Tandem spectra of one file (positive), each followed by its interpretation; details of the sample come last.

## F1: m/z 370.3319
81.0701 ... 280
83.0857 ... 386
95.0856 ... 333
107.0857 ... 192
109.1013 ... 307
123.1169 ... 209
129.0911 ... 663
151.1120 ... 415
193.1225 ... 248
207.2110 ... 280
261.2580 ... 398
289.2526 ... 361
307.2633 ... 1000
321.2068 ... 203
Ion C22H44NO3+, likely [M+NH4]+ of C22H40O3; structure open. (p = 0.88). Retention time: 10.2 min.
Peaks: m/z 81.0701 C6H9+; m/z 83.0857 C6H11+; m/z 95.0856 C7H11+; m/z 107.0857 C8H11+; m/z 109.1013 C8H13+; m/z 123.1169 C9H15+; m/z 129.0911 C7H13O2+; m/z 151.1120 C10H15O+; m/z 193.1225 C12H17O2+; m/z 207.2110 C15H27+; m/z 261.2580 C19H33+; m/z 289.2526 C20H33O+ (loss of C2H11NO2); m/z 307.2633 C20H35O2+ (loss of C2H9NO)

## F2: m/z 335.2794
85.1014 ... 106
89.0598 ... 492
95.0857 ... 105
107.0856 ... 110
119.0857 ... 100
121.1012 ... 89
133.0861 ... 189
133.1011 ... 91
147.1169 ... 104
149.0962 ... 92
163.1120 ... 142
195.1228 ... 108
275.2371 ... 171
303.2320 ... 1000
Ion C18H39O5+, likely [M+H]+ of C18H38O5; structure open. Class: Organooxygen compounds. (p = 0.98). Retention time: 10.2 min.
Possible structures for C18H38O5 [M+H]+ (probability): 2-[2-[2-(2-decoxyethoxy)ethoxy]ethoxy]ethanol, CCCCCCCCCCOCCOCCOCCOCCO: 0.18; other: 0.82
Peaks: m/z 85.1014 C6H13+; m/z 95.0857 C7H11+; m/z 107.0856 C8H11+; m/z 119.0857 C9H11+; m/z 147.1169 C11H15+; m/z 163.1120 C11H15O+; m/z 195.1228 C8H19O5+

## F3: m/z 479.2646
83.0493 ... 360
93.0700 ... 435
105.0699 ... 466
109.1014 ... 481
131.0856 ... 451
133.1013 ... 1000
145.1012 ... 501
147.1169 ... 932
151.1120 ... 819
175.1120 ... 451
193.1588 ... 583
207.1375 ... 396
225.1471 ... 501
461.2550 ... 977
Ion C26H39O8+, likely [M+H]+ of C26H38O8; structure open. (p = 0.86). Retention time: 10.2 min.
Peaks: m/z 83.0493 C5H7O+; m/z 93.0700 C7H9+; m/z 105.0699 C8H9+; m/z 109.1014 C8H13+; m/z 147.1169 C11H15+; m/z 151.1120 C10H15O+; m/z 175.1120 C12H15O+; m/z 193.1588 C13H21O+; m/z 207.1375 C13H19O2+; m/z 461.2550 C26H37O7+ (loss of H2O)

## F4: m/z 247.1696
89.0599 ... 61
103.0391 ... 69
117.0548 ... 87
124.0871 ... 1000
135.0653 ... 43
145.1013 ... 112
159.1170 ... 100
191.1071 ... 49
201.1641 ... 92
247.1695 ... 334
Ion formula C16H23O2+; adduct and structure open. A better scan would help confirm this. Retention time: 10.3 min.

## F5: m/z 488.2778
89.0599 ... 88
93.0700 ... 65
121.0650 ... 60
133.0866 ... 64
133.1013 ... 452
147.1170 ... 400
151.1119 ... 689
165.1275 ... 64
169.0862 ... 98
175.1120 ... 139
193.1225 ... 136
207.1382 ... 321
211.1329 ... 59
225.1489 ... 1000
Fragments with one fitting formula: 169.0862 C9H13O3+, 165.1275 C11H17O+, 151.1119 C10H15O+, 147.1170 C11H15+, 121.0650 C8H9O+, 93.0700 C7H9+, 89.0599 C4H9O2+. Tentative formulas, best first: C24H43NO7P+ 0.38. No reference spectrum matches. Retention time: 10.3 min.

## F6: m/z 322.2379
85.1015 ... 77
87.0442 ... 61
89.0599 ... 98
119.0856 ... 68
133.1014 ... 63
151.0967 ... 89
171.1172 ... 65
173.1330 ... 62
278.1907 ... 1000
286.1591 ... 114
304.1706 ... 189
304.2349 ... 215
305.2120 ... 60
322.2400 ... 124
Ion C19H32NO3+, likely [M+NH4]+ of C19H28O3; structure open. Some main peaks are unassigned, so the spectrum may be mixed. Retention time: 10.3 min.

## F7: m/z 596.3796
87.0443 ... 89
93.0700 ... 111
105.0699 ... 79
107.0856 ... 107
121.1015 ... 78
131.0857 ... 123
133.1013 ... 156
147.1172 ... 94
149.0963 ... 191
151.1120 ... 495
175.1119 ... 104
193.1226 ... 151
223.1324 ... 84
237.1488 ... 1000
[M+NH4]+ of C32H50O9; a weak lead is CCC=CCC1C(=O)CCC1CC(=O)OCCOCCOCCOCCOC(=O)CC1CCC(=O)C1CC=CCC or something close to it. (p = 0.51). Retention time: 10.3 min.
Possible structures for C32H50O9 [M+NH4]+ (probability): CCC=CCC1C(=O)CCC1CC(=O)OCCOCCOCCOCCOC(=O)CC1CCC(=O)C1CC=CCC: 0.23; other: 0.77
Peaks: m/z 87.0443 C4H7O2+; m/z 93.0700 C7H9+; m/z 105.0699 C8H9+; m/z 107.0856 C8H11+; m/z 147.1172 C11H15+; m/z 151.1120 C10H15O+; m/z 175.1119 C12H15O+; m/z 193.1226 C12H17O2+; m/z 223.1324 C13H19O3+; m/z 237.1488 C14H21O3+

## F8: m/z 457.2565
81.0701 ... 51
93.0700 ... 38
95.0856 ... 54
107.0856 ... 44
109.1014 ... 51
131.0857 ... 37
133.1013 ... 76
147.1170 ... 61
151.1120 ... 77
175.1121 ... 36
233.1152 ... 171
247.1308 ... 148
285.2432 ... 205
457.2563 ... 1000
Tentative composition C25H38NaO6+. (p = 0.54). Retention time: 10.3 min.
Peaks: m/z 81.0701 C6H9+; m/z 93.0700 C7H9+; m/z 95.0856 C7H11+; m/z 107.0856 C8H11+; m/z 109.1014 C8H13+; m/z 147.1170 C11H15+; m/z 151.1120 C10H15O+; m/z 175.1121 C12H15O+; m/z 233.1152 C12H18NaO3+; m/z 247.1308 C13H20NaO3+; m/z 285.2432 C17H33O3+; m/z 457.2563 C25H38NaO6+ (precursor)

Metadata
Source given for the study: Ocean Environmental Samples
MS platform: Q Exactive
This injection: method: Q Exactive; setting: ocean, CCE P2107 cruise
Project: 220420 CCEP2107JA EnvMetabOrbi
MassIVE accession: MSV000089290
